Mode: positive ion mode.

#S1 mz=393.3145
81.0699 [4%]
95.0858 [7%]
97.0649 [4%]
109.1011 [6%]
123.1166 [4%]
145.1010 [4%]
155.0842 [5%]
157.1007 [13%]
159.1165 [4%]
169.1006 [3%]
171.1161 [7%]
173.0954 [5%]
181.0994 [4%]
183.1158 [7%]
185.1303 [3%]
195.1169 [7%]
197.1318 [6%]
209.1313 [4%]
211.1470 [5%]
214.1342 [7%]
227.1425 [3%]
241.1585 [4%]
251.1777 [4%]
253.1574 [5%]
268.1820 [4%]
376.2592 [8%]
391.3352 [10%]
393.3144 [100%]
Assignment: Ion formula probably C28H41O+. Confidence 0.57. Retention time: 1054 s.
Chance of each structure for C28H40O [M+H]+: CC(C)C(C)C=CC(C)C1CCC2C3=C(C=CC21C)C1(C)CCC(O)C=C1C=C3: 0.04; C=C1C(=CC=C2CCCC3(C)C2CCC3C(C)C=CC=CC=O)CC(C)CC1C: 0.04; C=C1CCC(O)CC1=CC=C1C=CCC2(C)C1CCC2C(C)C=CC(=C)C(C)C: 0.03; something else: 0.89
Assigned peaks: 81.0699 = C6H9+; 95.0858 = C7H11+; 97.0649 = C6H9O+; 109.1011 = C8H13+; 123.1166 = C9H15+; 145.1010 = C11H13+; 157.1007 = C12H13+; 159.1165 = C12H15+; 169.1006 = C13H13+; 171.1161 = C13H15+; 173.0954 = C12H13O+; 183.1158 = C14H15+; 195.1169 = C15H15+; 197.1318 = C15H17+; 209.1313 = C16H17+; 211.1470 = C16H19+; 214.1342 = C15H18O+•; 227.1425 = C16H19O+; 241.1585 = C17H21O+; 253.1574 = C18H21O+; 268.1820 = C19H24O+•; 393.3144 = C28H41O+ precursor

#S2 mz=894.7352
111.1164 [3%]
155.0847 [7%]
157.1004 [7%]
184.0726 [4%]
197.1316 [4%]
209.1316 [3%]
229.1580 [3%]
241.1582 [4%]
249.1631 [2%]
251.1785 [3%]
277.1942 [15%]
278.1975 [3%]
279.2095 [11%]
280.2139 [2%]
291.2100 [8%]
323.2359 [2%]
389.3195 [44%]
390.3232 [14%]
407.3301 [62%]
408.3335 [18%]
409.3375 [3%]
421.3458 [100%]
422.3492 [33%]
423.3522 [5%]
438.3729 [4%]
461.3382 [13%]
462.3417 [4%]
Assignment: Small ions: 157.1004 C12H13+, 155.0847 C12H11+. Retention time: 1057 s.

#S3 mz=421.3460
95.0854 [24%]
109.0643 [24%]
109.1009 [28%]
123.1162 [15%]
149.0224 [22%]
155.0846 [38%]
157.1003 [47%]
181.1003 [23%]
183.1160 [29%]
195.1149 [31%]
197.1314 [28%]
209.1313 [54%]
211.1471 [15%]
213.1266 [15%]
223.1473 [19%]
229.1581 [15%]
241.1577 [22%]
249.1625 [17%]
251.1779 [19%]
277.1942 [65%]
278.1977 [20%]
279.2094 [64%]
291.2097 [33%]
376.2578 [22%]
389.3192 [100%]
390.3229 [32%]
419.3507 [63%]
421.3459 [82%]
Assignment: Ion formula probably C30H45O+. Confidence 0.70. Retention time: 1058 s.
Assigned peaks: 95.0854 = C7H11+; 109.0643 = C7H9O+; 109.1009 = C8H13+; 123.1162 = C9H15+; 155.0846 = C12H11+; 157.1003 = C12H13+; 181.1003 = C14H13+; 183.1160 = C14H15+; 197.1314 = C15H17+; 209.1313 = C16H17+; 211.1471 = C16H19+; 213.1266 = C15H17O+; 223.1473 = C17H19+; 229.1581 = C16H21O+; 241.1577 = C17H21O+; 249.1625 = C19H21+; 251.1779 = C19H23+; 277.1942 = C21H25+; 279.2094 = C21H27+; 291.2097 = C22H27+; 389.3192 = C29H41+; 421.3459 = C30H45O+ precursor

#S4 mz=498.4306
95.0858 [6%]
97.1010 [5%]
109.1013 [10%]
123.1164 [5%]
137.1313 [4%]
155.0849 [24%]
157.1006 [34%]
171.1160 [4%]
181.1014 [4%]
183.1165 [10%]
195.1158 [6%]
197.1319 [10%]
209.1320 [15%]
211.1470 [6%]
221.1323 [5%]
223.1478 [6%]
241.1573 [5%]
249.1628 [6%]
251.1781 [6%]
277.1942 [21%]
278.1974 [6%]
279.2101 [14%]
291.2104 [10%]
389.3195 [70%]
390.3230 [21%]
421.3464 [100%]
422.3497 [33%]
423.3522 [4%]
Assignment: Ranked ion formulas (unconfirmed): C33H56NO2+ (60% of fragment height). The first would be C33H55NO2 as [M+H]+. If C33H56NO2+: fragments: 421.3464 C30H45O+, 251.1781 C19H23+, 249.1628 C19H21+, 241.1573 C17H21O+, 223.1478 C17H19+, 221.1323 C17H17+, 211.1470 C16H19+, 209.1320 C16H17+, 197.1319 C15H17+, 195.1158 C15H15+, 183.1165 C14H15+, 157.1006 C12H13+, 155.0849 C12H11+, 123.1164 C9H15+, 109.1013 C8H13+, 97.1010 C7H13+, 95.0858 C7H11+. Retention time: 1120 s.

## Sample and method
Sample origin: Lamellodysidea (sponge)
Study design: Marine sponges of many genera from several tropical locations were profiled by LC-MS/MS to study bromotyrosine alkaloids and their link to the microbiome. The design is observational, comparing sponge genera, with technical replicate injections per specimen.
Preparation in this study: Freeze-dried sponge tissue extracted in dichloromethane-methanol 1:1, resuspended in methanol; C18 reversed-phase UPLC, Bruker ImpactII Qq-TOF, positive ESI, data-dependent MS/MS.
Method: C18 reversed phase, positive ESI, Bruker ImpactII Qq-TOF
Extract: dichloromethane-methanol (1:1)
Setting: Solomon Islands
Material: frozen sponge tissue
Study: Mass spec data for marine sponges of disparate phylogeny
